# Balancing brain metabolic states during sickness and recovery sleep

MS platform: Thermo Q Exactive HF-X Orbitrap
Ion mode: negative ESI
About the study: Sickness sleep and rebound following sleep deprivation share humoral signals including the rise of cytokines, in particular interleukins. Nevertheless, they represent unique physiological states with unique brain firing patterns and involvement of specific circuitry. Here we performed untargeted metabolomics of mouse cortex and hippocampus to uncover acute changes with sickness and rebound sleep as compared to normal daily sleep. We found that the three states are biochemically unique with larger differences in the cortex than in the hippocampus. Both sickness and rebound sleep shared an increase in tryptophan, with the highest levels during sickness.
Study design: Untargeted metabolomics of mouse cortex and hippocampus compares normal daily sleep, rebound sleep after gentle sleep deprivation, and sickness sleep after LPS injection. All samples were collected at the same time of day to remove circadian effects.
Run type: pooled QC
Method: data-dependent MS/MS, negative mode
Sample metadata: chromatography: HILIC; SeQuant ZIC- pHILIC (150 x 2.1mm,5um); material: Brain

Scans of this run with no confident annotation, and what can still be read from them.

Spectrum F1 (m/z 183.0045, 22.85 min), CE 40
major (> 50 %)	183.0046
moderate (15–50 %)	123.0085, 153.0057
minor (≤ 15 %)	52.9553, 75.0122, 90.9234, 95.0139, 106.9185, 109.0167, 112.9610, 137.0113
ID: Ion C6H3N2O5-, likely [M-H]- of C6H4N2O5; structure open. The spectrum may be mixed.

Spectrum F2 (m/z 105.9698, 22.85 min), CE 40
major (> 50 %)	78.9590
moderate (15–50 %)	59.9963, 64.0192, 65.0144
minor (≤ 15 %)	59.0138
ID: Neutral losses: HCN to 78.9590. The spectrum may be mixed.

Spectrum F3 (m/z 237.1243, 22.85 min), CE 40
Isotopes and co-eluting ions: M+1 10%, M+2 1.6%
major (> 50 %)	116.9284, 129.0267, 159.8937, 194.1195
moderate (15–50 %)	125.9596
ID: Ion formula probably C12H17N2O3-. Some main peaks are unassigned, so the spectrum may be mixed.

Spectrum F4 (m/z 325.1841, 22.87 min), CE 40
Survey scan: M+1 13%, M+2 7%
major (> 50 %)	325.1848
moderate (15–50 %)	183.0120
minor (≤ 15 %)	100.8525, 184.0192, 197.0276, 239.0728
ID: Tentatively 4-dodecan-6-ylbenzenesulfonic acid, CCCCCCC(CCCCC)c1ccc(S(=O)(=O)O)cc1 or a related isomer (C18H30O3S, [M-H]-). Likely class: Benzene and substituted derivatives.
Fragment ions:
  m/z 183.0120 C8H7O3S-
  m/z 184.0192 C8H8O3S-•
  m/z 197.0276 C9H9O3S-
  m/z 325.1848 precursor
Possible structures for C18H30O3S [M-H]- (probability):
  4-dodecan-3-ylbenzenesulfonic acid, CCCCCCCCCC(CC)c1ccc(S(=O)(=O)O)cc1, p=0.30
  4-dodecan-2-ylbenzenesulfonic acid, CCCCCCCCCCC(C)c1ccc(S(=O)(=O)O)cc1, p=0.09
  4-dodecan-6-ylbenzenesulfonic acid, CCCCCCC(CCCCC)c1ccc(S(=O)(=O)O)cc1, p=0.03
  4-(4,6,8-trimethylnonan-3-yl)benzenesulfonic acid, CCC(c1ccc(S(=O)(=O)O)cc1)C(C)CC(C)CC(C)C, p=0.03
  none of these, p=0.55

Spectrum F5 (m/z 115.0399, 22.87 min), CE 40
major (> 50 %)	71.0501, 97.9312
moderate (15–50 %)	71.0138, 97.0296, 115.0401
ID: Ion C5H7O3-, likely [M-H]- of C5H8O3; structure open. The spectrum may be mixed.
Fragment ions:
  m/z 71.0138 C3H3O2- (loss of C2H4O)
  m/z 71.0501 C4H7O- (loss of CO2)
  m/z 97.0296 C5H5O2- (loss of H2O)
  m/z 115.0401 precursor
Possible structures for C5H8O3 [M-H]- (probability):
  5-oxopentanoate, O=CCCCC(=O)O, p=0.15
  4-hydroxypent-2-enoic acid, CC(O)C=CC(=O)O, p=0.07
  3-hydroxypent-3-enoic acid, CC=C(O)CC(=O)O, p=0.07
  none of these, p=0.71

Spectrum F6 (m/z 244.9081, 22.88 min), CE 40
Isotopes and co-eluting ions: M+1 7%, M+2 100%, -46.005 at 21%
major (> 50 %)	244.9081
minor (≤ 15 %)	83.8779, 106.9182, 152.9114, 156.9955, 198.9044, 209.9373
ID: Likely inorganic or metal-containing ion. This scan alone may not settle the call.

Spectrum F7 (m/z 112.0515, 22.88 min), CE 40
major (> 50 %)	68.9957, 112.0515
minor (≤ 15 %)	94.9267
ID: The ion is C4H6N3O-. This scan alone may not settle the call.

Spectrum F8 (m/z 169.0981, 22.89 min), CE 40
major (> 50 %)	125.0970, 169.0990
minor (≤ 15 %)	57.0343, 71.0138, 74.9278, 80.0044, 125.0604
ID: The ion is C8H13N2O2-. The spectrum may be mixed.
